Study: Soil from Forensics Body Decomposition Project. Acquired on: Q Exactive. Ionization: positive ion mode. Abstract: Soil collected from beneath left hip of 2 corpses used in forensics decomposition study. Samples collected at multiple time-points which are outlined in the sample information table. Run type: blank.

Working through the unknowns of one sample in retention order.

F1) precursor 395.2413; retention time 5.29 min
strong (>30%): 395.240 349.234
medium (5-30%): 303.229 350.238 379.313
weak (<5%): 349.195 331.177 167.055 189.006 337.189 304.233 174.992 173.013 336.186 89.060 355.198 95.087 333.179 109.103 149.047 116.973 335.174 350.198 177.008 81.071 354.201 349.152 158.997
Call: Ion formula probably C20H36NaO6+.
Peaks:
395.240 = C20H36NaO6+ precursor
349.234 = C19H34NaO4+
303.229 = C18H32NaO2+
167.055 = C5H11O6+
89.060 = C4H9O2+

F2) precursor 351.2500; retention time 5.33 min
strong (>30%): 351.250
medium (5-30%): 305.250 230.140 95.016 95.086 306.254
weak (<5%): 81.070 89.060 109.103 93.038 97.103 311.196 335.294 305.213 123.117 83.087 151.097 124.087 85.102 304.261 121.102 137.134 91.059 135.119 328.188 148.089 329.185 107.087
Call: The ion is C19H36NaO4+. Another ion of the same compound would help confirm this.

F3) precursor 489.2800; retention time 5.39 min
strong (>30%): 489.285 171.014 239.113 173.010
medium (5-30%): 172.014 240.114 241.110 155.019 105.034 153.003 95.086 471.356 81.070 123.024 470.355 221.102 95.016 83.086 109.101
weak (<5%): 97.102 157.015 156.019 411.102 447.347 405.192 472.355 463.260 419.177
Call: Low-mass fragments fit 109.101 C8H13+, 97.102 C7H13+, 95.086 C7H11+, 83.086 C6H11+, 81.070 C6H9+.

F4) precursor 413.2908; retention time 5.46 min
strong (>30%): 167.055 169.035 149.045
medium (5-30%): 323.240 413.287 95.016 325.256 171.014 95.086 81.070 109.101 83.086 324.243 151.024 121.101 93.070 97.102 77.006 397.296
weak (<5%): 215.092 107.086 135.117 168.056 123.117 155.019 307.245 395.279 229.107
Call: Low-mass fragments fit 121.101 C9H13+, 109.101 C8H13+, 97.102 C7H13+, 95.086 C7H11+, 93.070 C7H9+, 83.086 C6H11+, 81.070 C6H9+.

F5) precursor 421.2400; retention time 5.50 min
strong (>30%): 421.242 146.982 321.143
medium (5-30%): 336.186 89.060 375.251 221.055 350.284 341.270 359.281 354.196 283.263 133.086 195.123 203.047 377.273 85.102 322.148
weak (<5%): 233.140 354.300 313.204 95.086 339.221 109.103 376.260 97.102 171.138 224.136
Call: Low-mass fragments fit 97.102 C7H13+, 95.086 C7H11+, 89.060 C4H9O2+, 85.102 C6H13+.

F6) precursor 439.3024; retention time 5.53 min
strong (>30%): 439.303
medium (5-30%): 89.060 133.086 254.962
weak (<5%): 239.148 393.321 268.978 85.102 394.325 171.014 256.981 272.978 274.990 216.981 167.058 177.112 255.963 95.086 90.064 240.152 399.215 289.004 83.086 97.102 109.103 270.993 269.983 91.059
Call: Low-mass fragments fit 97.102 C7H13+, 95.086 C7H11+, 89.060 C4H9O2+, 85.102 C6H13+, 83.086 C6H11+.

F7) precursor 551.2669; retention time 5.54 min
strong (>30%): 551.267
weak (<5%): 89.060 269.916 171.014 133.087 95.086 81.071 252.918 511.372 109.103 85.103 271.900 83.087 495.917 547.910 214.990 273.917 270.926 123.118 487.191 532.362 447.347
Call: Low-mass fragments fit 95.086 C7H11+, 89.060 C4H9O2+.

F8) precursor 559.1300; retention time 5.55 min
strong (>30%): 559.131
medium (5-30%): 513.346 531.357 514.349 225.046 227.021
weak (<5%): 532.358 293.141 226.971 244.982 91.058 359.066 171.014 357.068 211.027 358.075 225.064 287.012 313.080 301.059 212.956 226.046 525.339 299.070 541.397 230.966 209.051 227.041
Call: No annotation.

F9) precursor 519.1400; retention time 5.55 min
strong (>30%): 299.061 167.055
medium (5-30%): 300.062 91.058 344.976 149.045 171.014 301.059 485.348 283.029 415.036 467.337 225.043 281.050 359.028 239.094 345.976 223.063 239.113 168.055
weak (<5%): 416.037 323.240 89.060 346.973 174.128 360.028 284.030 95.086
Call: Reads as siloxane background ion.

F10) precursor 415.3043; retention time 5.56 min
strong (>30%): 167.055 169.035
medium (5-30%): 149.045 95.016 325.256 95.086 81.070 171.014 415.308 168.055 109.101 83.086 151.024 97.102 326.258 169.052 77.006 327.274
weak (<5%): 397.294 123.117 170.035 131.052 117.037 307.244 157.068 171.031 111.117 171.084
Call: Low-mass fragments fit 168.055 C10H6N3+, 109.101 C8H13+, 97.102 C7H13+, 95.086 C7H11+, 83.086 C6H11+, 81.070 C6H9+.

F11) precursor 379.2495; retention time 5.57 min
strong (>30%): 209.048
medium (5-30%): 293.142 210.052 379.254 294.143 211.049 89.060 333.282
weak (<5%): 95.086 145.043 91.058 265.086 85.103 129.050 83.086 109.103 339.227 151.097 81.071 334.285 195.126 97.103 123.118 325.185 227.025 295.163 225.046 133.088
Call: Low-mass fragments fit 89.060 C4H9O2+. Ranked ion formulas (unconfirmed): C19H39O5S+ 0.17.

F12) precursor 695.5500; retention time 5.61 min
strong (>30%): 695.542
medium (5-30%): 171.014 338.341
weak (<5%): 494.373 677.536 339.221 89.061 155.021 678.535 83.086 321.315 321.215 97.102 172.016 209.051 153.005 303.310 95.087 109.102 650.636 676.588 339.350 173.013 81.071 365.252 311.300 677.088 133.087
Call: Low-mass fragments fit 133.087 C6H13O3+, 97.102 C7H13+, 83.086 C6H11+.

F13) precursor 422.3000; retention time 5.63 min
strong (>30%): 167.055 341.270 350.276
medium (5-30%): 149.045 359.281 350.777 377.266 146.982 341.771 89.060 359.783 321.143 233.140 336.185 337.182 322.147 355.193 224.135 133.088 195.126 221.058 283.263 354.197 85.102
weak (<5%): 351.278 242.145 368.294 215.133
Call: Low-mass fragments fit 89.060 C4H9O2+, 85.102 C6H13+.

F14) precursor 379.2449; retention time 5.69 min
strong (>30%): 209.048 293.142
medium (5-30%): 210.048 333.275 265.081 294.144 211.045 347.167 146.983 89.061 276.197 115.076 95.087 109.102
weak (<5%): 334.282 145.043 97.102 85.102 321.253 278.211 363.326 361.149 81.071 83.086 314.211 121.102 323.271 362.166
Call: Low-mass fragments fit 109.102 C8H13+, 89.061 C4H9O2+.

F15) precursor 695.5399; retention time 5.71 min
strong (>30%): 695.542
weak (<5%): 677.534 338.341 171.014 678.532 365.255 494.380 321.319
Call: Reads as inorganic or metal-containing ion.

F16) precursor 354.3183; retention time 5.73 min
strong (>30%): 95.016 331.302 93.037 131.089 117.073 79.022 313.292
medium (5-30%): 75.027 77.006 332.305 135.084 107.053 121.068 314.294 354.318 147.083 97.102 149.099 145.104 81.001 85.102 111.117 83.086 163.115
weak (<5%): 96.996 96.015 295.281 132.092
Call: Low-mass fragments fit 111.117 C8H15+, 97.102 C7H13+, 85.102 C6H13+, 83.086 C6H11+.

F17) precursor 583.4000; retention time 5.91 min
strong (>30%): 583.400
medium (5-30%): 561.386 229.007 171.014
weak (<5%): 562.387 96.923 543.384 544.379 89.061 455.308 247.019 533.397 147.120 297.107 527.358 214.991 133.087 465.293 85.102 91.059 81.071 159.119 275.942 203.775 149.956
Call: Low-mass fragments fit 133.087 C6H13O3+, 81.071 C6H9+.

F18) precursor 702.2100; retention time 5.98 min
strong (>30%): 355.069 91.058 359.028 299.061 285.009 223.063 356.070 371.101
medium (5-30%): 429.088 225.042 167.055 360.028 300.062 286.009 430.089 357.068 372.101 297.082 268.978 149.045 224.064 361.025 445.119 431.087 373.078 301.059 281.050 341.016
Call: Reads as siloxane background ion.

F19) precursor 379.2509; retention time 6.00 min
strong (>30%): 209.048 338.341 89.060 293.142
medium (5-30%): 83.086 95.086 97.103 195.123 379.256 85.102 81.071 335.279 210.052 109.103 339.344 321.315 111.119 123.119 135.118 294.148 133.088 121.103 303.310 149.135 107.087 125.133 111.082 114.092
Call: Low-mass fragments fit 125.133 C9H17+, 114.092 C6H12NO+, 95.086 C7H11+, 89.060 C4H9O2+, 85.102 C6H13+, 83.086 C6H11+, 81.071 C6H9+.
